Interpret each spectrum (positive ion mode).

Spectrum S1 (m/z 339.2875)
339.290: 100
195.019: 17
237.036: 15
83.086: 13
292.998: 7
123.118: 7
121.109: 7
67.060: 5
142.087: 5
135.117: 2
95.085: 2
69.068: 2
Best ion formula, uncertain: C21H39O3+. Possibly formed in the source. Observed at 175 s.

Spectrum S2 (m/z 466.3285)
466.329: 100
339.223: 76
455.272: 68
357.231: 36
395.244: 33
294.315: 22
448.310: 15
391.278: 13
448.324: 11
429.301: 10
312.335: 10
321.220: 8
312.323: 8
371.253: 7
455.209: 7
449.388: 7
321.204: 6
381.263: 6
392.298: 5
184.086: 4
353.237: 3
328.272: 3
Best ion formula, uncertain: C23H49NO6P+. This scan alone may not settle the call. Some main peaks are unassigned, so the spectrum may be mixed. Observed at 176 s.

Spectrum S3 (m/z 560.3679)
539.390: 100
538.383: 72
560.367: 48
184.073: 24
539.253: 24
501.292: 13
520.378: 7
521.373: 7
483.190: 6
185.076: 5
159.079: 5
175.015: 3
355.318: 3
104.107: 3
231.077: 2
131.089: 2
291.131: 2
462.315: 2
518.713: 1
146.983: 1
The ion is C27H56NNaO7P+. This scan alone may not settle the call. Some main peaks are unassigned, so the spectrum may be mixed. Observed at 176 s.

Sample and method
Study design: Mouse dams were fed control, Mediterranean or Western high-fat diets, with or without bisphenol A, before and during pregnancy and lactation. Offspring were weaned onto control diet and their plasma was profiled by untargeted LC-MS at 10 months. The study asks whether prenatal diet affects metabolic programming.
Run details: run type: pooled QC
Title: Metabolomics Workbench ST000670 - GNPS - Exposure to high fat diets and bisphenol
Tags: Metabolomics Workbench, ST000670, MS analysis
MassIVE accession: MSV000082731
